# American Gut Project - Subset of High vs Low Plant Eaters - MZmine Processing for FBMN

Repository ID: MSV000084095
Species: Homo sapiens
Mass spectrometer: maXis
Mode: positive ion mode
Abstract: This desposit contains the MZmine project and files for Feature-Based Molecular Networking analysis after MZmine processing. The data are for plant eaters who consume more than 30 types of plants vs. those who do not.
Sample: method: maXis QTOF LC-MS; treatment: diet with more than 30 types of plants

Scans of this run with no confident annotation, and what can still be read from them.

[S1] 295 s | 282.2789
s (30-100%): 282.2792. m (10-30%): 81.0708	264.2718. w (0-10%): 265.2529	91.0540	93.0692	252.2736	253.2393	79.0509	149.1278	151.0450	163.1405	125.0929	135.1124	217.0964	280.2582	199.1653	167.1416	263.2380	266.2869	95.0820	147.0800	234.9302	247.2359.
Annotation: Assigned ions: 265.2529 C18H33O+, 167.1416 C11H19O+, 93.0692 C7H9+, 91.0540 C7H7+. Composition C18H36NO+; not identified further.

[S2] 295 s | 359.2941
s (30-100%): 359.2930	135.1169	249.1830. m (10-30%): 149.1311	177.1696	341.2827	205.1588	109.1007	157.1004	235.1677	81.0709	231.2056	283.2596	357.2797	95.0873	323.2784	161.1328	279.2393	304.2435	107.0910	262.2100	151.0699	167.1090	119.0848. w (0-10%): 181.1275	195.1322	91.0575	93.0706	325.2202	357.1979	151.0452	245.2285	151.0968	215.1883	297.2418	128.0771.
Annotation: Fragments: 341.2827 C24H37O+, 249.1830 C16H25O2+, 205.1588 C14H21O+, 149.1311 C11H17+, 135.1169 C10H15+, 109.1007 C8H13+. Composition C24H39O2+; not identified further.

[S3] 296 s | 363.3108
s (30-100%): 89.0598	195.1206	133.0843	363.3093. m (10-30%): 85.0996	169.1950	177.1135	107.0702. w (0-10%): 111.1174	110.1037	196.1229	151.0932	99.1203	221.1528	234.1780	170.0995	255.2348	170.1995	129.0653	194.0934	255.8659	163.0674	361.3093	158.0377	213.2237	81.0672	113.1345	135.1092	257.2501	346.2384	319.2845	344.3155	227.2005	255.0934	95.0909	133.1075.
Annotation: Tentative composition C20H43O5+. A better scan would help confirm this.

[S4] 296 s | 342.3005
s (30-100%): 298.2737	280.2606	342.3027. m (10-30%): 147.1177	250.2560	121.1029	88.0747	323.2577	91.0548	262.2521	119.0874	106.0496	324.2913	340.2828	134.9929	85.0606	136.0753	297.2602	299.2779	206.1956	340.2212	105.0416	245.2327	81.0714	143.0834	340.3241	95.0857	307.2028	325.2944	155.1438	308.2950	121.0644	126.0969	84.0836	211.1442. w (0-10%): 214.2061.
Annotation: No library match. No confident formula. By mass alone: 136.0753 C8H10NO+, 121.0644 C8H9O+, 106.0496 C3H8NO3+, 95.0857 C7H11+, 88.0747 C4H10NO+. Commonly read as 136.0753 (tyrosine immonium), though other structures fit.

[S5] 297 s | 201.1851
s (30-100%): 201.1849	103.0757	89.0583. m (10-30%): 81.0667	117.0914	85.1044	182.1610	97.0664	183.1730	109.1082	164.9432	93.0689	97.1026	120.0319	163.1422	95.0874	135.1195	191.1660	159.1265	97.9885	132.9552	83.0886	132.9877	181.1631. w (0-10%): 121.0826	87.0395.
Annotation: Fragments: 183.1730 C12H23O+, 117.0914 C6H13O2+, 103.0757 C5H11O2+, 93.0689 C7H9+. Likely formula C12H24O2 ([M+H]+, ion C12H25O2+).

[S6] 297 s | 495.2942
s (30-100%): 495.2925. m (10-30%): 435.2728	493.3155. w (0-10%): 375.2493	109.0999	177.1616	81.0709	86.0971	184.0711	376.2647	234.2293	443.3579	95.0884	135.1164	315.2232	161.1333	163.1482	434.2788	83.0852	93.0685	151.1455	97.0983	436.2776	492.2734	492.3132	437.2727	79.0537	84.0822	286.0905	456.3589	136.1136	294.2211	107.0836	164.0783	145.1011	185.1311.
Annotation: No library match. No confident formula. Neutral losses: C2H4O2 to 435.2728. By mass alone: 163.1482 C12H19+, 145.1011 C11H13+, 135.1164 C10H15+, 83.0852 C6H11+, 79.0537 C6H7+.

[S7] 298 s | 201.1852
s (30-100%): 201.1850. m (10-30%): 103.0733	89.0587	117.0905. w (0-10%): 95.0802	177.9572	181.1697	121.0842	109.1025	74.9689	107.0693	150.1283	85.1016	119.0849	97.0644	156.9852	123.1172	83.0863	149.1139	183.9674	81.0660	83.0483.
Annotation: Composition C12H25O2+; not identified further. A better scan would help confirm this.

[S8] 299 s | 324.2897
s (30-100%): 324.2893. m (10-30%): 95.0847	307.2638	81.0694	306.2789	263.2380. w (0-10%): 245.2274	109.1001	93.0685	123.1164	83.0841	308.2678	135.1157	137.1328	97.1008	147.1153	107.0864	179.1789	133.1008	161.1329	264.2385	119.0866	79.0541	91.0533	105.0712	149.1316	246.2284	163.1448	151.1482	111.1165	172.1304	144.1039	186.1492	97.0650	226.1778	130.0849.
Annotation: Assigned ions: 307.2638 C20H35O2+, 95.0847 C7H11+. Likely formula C20H37NO2 ([M+H]+, ion C20H38NO2+). Confidence 0.95.

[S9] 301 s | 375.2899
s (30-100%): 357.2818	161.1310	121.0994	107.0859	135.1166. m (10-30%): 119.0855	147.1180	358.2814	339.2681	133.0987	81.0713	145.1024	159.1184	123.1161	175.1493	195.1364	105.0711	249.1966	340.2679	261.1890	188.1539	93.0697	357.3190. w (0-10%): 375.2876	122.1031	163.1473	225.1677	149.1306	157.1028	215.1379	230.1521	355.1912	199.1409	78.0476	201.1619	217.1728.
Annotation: Composition C24H39O3+; not identified further.

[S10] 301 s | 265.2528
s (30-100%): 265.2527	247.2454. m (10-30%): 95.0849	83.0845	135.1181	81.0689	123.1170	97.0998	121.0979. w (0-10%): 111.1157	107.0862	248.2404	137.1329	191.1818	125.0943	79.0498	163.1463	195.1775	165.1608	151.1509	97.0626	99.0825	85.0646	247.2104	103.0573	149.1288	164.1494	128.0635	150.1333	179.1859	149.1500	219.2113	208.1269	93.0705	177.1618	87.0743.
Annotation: Composition C18H33O+; not identified further. A better scan would help confirm this.

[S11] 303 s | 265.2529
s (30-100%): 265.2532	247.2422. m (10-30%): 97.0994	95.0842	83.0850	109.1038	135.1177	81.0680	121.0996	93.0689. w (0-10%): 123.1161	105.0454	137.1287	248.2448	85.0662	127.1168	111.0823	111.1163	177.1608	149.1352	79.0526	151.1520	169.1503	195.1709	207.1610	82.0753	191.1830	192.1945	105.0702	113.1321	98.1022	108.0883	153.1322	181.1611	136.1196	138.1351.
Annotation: Composition C18H33O+; not identified further. A better scan would help confirm this.

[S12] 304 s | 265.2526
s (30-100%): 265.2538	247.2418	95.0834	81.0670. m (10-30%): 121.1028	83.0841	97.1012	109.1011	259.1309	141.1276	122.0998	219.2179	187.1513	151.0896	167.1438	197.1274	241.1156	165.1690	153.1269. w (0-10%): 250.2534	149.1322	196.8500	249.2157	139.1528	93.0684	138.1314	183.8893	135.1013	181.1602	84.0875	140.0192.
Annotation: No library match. No confident formula. Neutral losses: H2O to 247.2418. By mass alone: 153.1269 C10H17O+, 149.1322 C11H17+, 141.1276 C9H17O+, 109.1011 C8H13+, 97.1012 C7H13+.

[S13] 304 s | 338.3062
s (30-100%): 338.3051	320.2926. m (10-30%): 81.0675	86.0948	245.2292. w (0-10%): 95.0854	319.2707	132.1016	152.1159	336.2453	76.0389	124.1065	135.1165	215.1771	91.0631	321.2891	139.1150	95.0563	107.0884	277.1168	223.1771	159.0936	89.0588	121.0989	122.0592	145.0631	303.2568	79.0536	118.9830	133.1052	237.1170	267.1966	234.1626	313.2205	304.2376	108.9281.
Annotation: Main product ions: 320.2926 C21H38NO+, 95.0854 C7H11+. Tentative composition C21H40NO2+.

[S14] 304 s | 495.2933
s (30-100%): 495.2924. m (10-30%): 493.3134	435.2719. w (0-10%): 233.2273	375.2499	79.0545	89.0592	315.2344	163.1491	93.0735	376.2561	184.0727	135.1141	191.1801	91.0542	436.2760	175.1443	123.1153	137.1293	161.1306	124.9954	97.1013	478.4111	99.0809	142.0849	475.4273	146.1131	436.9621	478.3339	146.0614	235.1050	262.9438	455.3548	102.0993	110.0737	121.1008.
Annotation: Tentative composition C25H44NaO8+. A better scan would help confirm this.

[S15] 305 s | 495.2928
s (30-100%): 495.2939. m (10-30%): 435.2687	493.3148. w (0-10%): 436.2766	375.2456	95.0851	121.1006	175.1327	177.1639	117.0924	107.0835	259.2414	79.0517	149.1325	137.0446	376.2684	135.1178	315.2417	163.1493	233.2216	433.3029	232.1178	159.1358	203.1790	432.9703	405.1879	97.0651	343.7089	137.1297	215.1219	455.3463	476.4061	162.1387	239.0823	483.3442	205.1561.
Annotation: Tentative composition C25H44NaO8+. Confidence 0.83.

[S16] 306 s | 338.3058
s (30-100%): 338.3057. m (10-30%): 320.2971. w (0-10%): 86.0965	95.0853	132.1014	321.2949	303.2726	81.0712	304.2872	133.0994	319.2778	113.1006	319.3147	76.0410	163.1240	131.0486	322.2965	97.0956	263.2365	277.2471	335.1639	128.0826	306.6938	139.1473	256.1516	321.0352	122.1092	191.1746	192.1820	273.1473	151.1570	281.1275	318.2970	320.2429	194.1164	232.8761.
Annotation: Tentative composition C21H40NO2+.
